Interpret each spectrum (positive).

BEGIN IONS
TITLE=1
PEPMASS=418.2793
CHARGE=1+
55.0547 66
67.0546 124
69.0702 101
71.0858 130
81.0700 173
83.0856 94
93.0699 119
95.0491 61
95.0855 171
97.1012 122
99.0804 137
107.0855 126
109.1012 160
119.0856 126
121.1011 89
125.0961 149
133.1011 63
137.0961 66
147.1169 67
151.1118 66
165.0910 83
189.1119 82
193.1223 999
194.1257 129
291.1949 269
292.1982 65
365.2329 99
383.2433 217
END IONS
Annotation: C21H40NO7+; most likely C21H36O7 as [M+NH4]+. No structure assigned. Confidence 0.80. Elutes at 3.6 min.
Peak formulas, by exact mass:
  m/z 55.0547 C4H7+
  m/z 67.0546 C5H7+
  m/z 69.0702 C5H9+
  m/z 71.0858 C5H11+
  m/z 81.0700 C6H9+
  m/z 83.0856 C6H11+
  m/z 93.0699 C7H9+
  m/z 95.0491 C6H7O+
  m/z 95.0855 C7H11+
  m/z 97.1012 C7H13+
  m/z 99.0804 C6H11O+
  m/z 107.0855 C8H11+
  m/z 109.1012 C8H13+
  m/z 119.0856 C9H11+
  m/z 137.0961 C9H13O+
  m/z 147.1169 C11H15+
  m/z 151.1118 C10H15O+
  m/z 165.0910 C10H13O2+
  m/z 189.1119 C9H17O4+
  m/z 193.1223 C12H17O2+
  m/z 291.1949 C18H27O3+
  m/z 365.2329 C21H33O5+ (loss of 2 H2O + NH3)
  m/z 383.2433 C21H35O6+ (loss of H2O + NH3)

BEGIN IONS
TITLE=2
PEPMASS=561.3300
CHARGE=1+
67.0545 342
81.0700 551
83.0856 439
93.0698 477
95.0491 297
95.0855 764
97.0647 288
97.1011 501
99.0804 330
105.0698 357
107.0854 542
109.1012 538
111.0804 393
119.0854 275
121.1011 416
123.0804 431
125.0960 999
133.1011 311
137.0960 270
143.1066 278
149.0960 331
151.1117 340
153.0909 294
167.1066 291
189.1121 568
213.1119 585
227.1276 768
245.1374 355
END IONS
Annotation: Fragments with one fitting formula: 119.0854 C9H11+, 109.1012 C8H13+, 107.0854 C8H11+, 105.0698 C8H9+, 97.1011 C7H13+, 95.0855 C7H11+, 93.0698 C7H9+, 83.0856 C6H11+, 81.0700 C6H9+, 67.0545 C5H7+. Elutes at 3.7 min.

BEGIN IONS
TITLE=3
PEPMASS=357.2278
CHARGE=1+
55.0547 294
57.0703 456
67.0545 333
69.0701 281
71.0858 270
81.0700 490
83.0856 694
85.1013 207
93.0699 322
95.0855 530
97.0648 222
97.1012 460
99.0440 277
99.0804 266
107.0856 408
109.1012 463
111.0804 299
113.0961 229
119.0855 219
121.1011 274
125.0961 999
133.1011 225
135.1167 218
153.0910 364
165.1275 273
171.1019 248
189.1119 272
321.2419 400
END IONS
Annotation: Best ion formula, uncertain: C19H33O6+. Another ion of the same compound would help confirm this. Confidence 0.87. Elutes at 3.6 min.
Peak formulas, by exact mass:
  m/z 55.0547 C4H7+
  m/z 57.0703 C4H9+
  m/z 67.0545 C5H7+
  m/z 69.0701 C5H9+
  m/z 71.0858 C5H11+
  m/z 81.0700 C6H9+
  m/z 83.0856 C6H11+
  m/z 85.1013 C6H13+
  m/z 93.0699 C7H9+
  m/z 95.0855 C7H11+
  m/z 97.0648 C6H9O+
  m/z 97.1012 C7H13+
  m/z 99.0440 C5H7O2+
  m/z 99.0804 C6H11O+
  m/z 107.0856 C8H11+
  m/z 109.1012 C8H13+
  m/z 111.0804 C7H11O+
  m/z 113.0961 C7H13O+
  m/z 119.0855 C9H11+
  m/z 135.1167 C10H15+
  m/z 153.0910 C9H13O2+
  m/z 165.1275 C11H17O+
  m/z 171.1019 C9H15O3+
  m/z 189.1119 C9H17O4+

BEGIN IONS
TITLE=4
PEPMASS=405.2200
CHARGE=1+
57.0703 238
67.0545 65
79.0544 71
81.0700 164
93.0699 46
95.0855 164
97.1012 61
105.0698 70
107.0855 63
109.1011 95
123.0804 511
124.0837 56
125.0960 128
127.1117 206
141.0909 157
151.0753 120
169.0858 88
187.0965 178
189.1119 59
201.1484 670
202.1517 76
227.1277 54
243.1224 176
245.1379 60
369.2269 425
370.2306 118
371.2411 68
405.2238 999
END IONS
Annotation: Fragments with one fitting formula: 109.1011 C8H13+, 107.0855 C8H11+, 105.0698 C8H9+, 97.1012 C7H13+, 95.0855 C7H11+, 93.0699 C7H9+, 81.0700 C6H9+, 79.0544 C6H7+, 67.0545 C5H7+, 57.0703 C4H9+. Elutes at 3.7 min.

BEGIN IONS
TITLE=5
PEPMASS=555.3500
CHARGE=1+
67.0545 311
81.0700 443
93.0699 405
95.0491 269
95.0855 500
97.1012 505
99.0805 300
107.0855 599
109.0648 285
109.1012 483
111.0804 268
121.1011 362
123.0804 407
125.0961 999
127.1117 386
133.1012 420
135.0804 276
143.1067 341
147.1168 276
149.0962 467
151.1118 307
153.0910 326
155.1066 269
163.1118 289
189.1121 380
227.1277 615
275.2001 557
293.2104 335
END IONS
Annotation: Best ion formula, uncertain: C30H51O9+. Confidence 0.56. Elutes at 3.7 min.
Peak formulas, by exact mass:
  m/z 67.0545 C5H7+
  m/z 81.0700 C6H9+
  m/z 93.0699 C7H9+
  m/z 95.0491 C6H7O+
  m/z 95.0855 C7H11+
  m/z 97.1012 C7H13+
  m/z 99.0805 C6H11O+
  m/z 107.0855 C8H11+
  m/z 109.0648 C7H9O+
  m/z 109.1012 C8H13+
  m/z 111.0804 C7H11O+
  m/z 127.1117 C8H15O+
  m/z 143.1067 C8H15O2+
  m/z 147.1168 C11H15+
  m/z 151.1118 C10H15O+
  m/z 153.0910 C9H13O2+
  m/z 155.1066 C9H15O2+
  m/z 163.1118 C11H15O+
  m/z 189.1121 C9H17O4+
  m/z 227.1277 C12H19O4+
  m/z 275.2001 C18H27O2+
  m/z 293.2104 C18H29O3+

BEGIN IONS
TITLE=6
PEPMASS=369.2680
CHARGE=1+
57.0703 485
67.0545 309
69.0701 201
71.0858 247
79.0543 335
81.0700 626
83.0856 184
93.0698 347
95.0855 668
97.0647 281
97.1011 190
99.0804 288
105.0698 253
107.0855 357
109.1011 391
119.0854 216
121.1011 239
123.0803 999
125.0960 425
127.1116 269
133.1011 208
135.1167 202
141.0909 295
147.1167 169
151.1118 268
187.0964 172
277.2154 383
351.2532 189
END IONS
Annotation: Fragments with one fitting formula: 147.1167 C11H15+, 135.1167 C10H15+, 119.0854 C9H11+, 109.1011 C8H13+, 107.0855 C8H11+, 105.0698 C8H9+, 97.1011 C7H13+, 95.0855 C7H11+, 93.0698 C7H9+, 83.0856 C6H11+, 81.0700 C6H9+, 79.0543 C6H7+, 71.0858 C5H11+, 69.0701 C5H9+, 67.0545 C5H7+, 57.0703 C4H9+. Formula candidates: C19H37N4OS+ (100% of fragment height). Elutes at 3.8 min.

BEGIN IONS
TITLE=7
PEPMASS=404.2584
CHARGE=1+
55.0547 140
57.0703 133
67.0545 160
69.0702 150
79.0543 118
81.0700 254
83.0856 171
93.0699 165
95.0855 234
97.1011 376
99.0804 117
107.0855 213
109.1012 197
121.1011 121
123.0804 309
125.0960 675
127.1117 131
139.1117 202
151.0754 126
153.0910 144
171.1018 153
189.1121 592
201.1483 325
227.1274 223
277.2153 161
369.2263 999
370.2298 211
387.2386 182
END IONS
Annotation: Fragments with one fitting formula: 109.1012 C8H13+, 107.0855 C8H11+, 97.1011 C7H13+, 95.0855 C7H11+, 93.0699 C7H9+, 83.0856 C6H11+, 81.0700 C6H9+, 79.0543 C6H7+, 69.0702 C5H9+, 67.0545 C5H7+, 57.0703 C4H9+, 55.0547 C4H7+. Elutes at 3.7 min.

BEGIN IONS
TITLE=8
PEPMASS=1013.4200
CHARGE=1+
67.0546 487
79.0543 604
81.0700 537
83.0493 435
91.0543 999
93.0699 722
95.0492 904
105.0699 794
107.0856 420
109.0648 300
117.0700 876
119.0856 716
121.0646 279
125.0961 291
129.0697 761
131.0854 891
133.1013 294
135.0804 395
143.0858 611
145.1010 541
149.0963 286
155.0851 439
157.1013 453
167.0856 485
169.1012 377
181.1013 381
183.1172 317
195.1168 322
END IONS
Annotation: Fragments with one fitting formula: 169.1012 C13H13+, 157.1013 C12H13+, 155.0851 C12H11+, 145.1010 C11H13+, 143.0858 C11H11+, 131.0854 C10H11+, 129.0697 C10H9+, 119.0856 C9H11+, 117.0700 C9H9+, 107.0856 C8H11+, 105.0699 C8H9+, 93.0699 C7H9+, 91.0543 C7H7+, 81.0700 C6H9+, 79.0543 C6H7+, 67.0546 C5H7+. Possible markers: 91.0543 (benzyl or tropylium). Elutes at 3.8 min.

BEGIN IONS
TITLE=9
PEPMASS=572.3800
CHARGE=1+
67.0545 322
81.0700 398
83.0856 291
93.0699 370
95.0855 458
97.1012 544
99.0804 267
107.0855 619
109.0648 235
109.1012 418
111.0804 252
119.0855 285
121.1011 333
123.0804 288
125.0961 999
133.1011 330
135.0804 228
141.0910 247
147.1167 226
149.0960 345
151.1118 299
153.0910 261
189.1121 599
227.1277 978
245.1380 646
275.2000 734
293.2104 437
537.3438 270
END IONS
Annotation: C30H54NO9+; most likely C30H50O9 as [M+NH4]+. No structure assigned. This scan alone may not settle the call. Confidence 0.76. Elutes at 3.7 min.
Peak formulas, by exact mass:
  m/z 67.0545 C5H7+
  m/z 81.0700 C6H9+
  m/z 83.0856 C6H11+
  m/z 93.0699 C7H9+
  m/z 95.0855 C7H11+
  m/z 97.1012 C7H13+
  m/z 99.0804 C6H11O+
  m/z 107.0855 C8H11+
  m/z 109.0648 C7H9O+
  m/z 109.1012 C8H13+
  m/z 111.0804 C7H11O+
  m/z 119.0855 C9H11+
  m/z 141.0910 C8H13O2+
  m/z 147.1167 C11H15+
  m/z 151.1118 C10H15O+
  m/z 153.0910 C9H13O2+
  m/z 189.1121 C9H17O4+
  m/z 227.1277 C12H19O4+
  m/z 245.1380 C12H21O5+
  m/z 275.2000 C18H27O2+
  m/z 293.2104 C18H29O3+
  m/z 537.3438 C30H49O8+ (loss of H2O + NH3)

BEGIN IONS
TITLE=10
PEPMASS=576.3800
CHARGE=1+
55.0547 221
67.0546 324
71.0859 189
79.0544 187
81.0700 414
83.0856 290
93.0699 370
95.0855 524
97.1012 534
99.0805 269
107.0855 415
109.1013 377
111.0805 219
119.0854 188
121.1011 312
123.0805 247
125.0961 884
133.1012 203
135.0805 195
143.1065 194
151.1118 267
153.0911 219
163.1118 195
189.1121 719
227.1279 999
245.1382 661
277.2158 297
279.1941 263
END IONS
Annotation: Fragments with one fitting formula: 119.0854 C9H11+, 109.1013 C8H13+, 107.0855 C8H11+, 97.1012 C7H13+, 95.0855 C7H11+, 93.0699 C7H9+, 83.0856 C6H11+, 81.0700 C6H9+, 79.0544 C6H7+, 71.0859 C5H11+, 67.0546 C5H7+, 55.0547 C4H7+. Formula candidates: C33H55NO5P+ (100% of fragment height). Elutes at 3.7 min.

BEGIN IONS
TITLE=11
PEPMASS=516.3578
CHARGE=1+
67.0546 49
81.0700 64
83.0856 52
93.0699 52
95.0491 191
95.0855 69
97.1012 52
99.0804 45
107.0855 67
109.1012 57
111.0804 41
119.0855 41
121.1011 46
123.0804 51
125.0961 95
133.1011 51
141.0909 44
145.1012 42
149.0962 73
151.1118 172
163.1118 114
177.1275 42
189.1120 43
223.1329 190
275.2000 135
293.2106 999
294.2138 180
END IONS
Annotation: Fragments with one fitting formula: 109.1012 C8H13+, 107.0855 C8H11+, 97.1012 C7H13+, 95.0855 C7H11+, 93.0699 C7H9+, 83.0856 C6H11+, 81.0700 C6H9+. Formula candidates: C33H46N3O2+ (94% of fragment height). Elutes at 3.7 min.

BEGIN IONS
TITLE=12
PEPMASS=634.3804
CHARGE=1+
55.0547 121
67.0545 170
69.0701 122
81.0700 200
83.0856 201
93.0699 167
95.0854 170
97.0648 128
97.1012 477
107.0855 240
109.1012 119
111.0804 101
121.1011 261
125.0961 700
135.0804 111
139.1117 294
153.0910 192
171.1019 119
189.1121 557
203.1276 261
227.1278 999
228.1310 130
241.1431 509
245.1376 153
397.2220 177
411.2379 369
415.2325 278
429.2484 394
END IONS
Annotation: Best ion formula, uncertain: C31H56NO12+. Elutes at 3.7 min.
Peak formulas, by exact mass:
  m/z 55.0547 C4H7+
  m/z 67.0545 C5H7+
  m/z 69.0701 C5H9+
  m/z 81.0700 C6H9+
  m/z 83.0856 C6H11+
  m/z 93.0699 C7H9+
  m/z 95.0854 C7H11+
  m/z 97.0648 C6H9O+
  m/z 97.1012 C7H13+
  m/z 107.0855 C8H11+
  m/z 109.1012 C8H13+
  m/z 111.0804 C7H11O+
  m/z 139.1117 C9H15O+
  m/z 153.0910 C9H13O2+
  m/z 171.1019 C9H15O3+
  m/z 189.1121 C9H17O4+
  m/z 203.1276 C10H19O4+
  m/z 227.1278 C12H19O4+
  m/z 241.1431 C13H21O4+
  m/z 245.1376 C12H21O5+
  m/z 397.2220 C21H33O7+
  m/z 411.2379 C22H35O7+
  m/z 415.2325 C21H35O8+
  m/z 429.2484 C22H37O8+

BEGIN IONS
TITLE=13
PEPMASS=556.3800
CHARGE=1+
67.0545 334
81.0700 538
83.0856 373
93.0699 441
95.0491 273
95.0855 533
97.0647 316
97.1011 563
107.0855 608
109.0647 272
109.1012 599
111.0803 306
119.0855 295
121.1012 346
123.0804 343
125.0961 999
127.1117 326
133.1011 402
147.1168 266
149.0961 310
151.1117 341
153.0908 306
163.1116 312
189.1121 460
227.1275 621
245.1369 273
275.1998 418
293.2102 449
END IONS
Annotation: Fragments with one fitting formula: 147.1168 C11H15+, 119.0855 C9H11+, 109.1012 C8H13+, 107.0855 C8H11+, 97.1011 C7H13+, 95.0855 C7H11+, 93.0699 C7H9+, 83.0856 C6H11+, 81.0700 C6H9+, 67.0545 C5H7+. Formula candidates: C30H54NO8+ (100% of fragment height). Elutes at 3.8 min.

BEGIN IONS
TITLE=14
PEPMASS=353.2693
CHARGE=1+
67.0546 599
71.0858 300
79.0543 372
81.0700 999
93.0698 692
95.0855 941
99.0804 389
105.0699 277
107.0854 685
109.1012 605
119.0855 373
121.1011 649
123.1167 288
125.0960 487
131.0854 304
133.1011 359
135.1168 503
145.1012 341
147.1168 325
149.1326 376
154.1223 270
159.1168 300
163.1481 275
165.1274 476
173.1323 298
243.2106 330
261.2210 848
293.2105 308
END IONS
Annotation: Tentatively the lipid MG 18:3 (C21H36O4, [M+H]+). Confidence 0.55. Elutes at 3.7 min.
Peak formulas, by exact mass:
  m/z 67.0546 C5H7+
  m/z 71.0858 C5H11+
  m/z 79.0543 C6H7+
  m/z 81.0700 C6H9+
  m/z 93.0698 C7H9+
  m/z 95.0855 C7H11+
  m/z 99.0804 C6H11O+
  m/z 105.0699 C8H9+
  m/z 107.0854 C8H11+
  m/z 109.1012 C8H13+
  m/z 119.0855 C9H11+
  m/z 123.1167 C9H15+
  m/z 131.0854 C10H11+
  m/z 135.1168 C10H15+
  m/z 145.1012 C11H13+
  m/z 147.1168 C11H15+
  m/z 149.1326 C11H17+
  m/z 159.1168 C12H15+
  m/z 163.1481 C12H19+
  m/z 165.1274 C11H17O+
  m/z 173.1323 C13H17+
  m/z 243.2106 C18H27+
  m/z 261.2210 C18H29O+ (loss of C3H8O3)
  m/z 293.2105 C18H29O3+ (loss of C3H8O)

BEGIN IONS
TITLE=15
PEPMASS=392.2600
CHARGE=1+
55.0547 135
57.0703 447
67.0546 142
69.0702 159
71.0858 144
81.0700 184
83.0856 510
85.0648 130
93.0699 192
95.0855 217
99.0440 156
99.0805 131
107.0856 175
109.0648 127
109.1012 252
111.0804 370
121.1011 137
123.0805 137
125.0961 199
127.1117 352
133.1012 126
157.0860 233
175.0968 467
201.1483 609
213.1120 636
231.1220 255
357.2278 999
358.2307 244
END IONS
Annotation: Best ion formula, uncertain: C19H38NO7+. Elutes at 3.7 min.
Peak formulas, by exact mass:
  m/z 55.0547 C4H7+
  m/z 57.0703 C4H9+
  m/z 67.0546 C5H7+
  m/z 69.0702 C5H9+
  m/z 71.0858 C5H11+
  m/z 81.0700 C6H9+
  m/z 83.0856 C6H11+
  m/z 85.0648 C5H9O+
  m/z 93.0699 C7H9+
  m/z 95.0855 C7H11+
  m/z 99.0440 C5H7O2+
  m/z 99.0805 C6H11O+
  m/z 107.0856 C8H11+
  m/z 109.0648 C7H9O+
  m/z 109.1012 C8H13+
  m/z 111.0804 C7H11O+
  m/z 127.1117 C8H15O+
  m/z 157.0860 C8H13O3+
  m/z 175.0968 C8H15O4+
  m/z 201.1483 C11H21O3+
  m/z 213.1120 C11H17O4+
  m/z 231.1220 C11H19O5+
  m/z 357.2278 C19H33O6+ (loss of H2O + NH3)

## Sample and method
Sample origin: Homo sapiens
Mass spectrometer: Q Exactive
Method: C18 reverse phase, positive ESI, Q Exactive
Material: oral cavity swab
Extract: ethanol-water (9:1)
Time: day 6
Repository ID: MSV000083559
